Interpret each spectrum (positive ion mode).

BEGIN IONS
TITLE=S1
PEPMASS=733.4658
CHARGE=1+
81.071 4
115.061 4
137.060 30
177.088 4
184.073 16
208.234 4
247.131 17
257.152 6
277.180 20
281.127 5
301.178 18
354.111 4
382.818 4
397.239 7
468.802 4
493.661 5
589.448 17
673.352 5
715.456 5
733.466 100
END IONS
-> Mass differences fit H2O to 715.456. By mass alone: 137.060 C8H9O2+. It comes off at 4.9 min.

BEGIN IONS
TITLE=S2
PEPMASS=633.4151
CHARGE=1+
81.070 28 C6H9+
93.070 39 C7H9+
95.049 100 C6H7O+
95.086 34 C7H11+
105.070 47 C8H9+
107.086 39 C8H11+
109.101 25 C8H13+
119.085 47 C9H11+
121.101 52 C9H13+
123.081 31 C8H11O+
133.102 38 C10H13+
145.101 34 C11H13+
151.076 38 C9H11O2+
157.101 41 C12H13+
163.112 64 C11H15O+
167.107 58 C10H15O2+
171.117 31 C13H15+
181.122 35 C11H17O2+
197.133 27 C15H17+
207.138 37 C13H19O2+
221.154 34 C14H21O2+
633.409 37 C40H57O6+ precursor
END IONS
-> Tentative composition C40H57O6+. (p = 0.64). It comes off at 4.9 min.

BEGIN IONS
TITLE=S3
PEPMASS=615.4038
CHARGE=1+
93.070 34 C7H9+
95.049 26 C6H7O+
95.086 15 C7H11+
105.070 14 C8H9+
107.086 27 C8H11+
109.101 25 C8H13+
119.086 22 C9H11+
121.101 64 C9H13+
133.101 13 C10H13+
145.101 25 C11H13+
149.096 24 C10H13O+
151.076 25 C9H11O2+
157.102 36 C12H13+
159.117 14 C12H15+
161.096 14 C11H13O+
163.112 31 C11H15O+
167.107 100 C10H15O2+
171.117 14 C13H15+
181.122 38 C11H17O2+
221.154 35 C14H21O2+
233.153 44 C15H21O2+
615.403 42 C40H55O5+ precursor
END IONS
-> Tentative composition C40H55O5+. (p = 0.68). It comes off at 4.8 min.

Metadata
Source: Cucumis melo (melon)
MS platform: Q Exactive
Sample: material: leaves; time: 5 days; treatment: co-inoculation Pseudomonas chlororaphis 1606 + Bacillus subtilis triple mutant
Study: bacterized leaves
Tags: Leaves changes after bacterization
Repository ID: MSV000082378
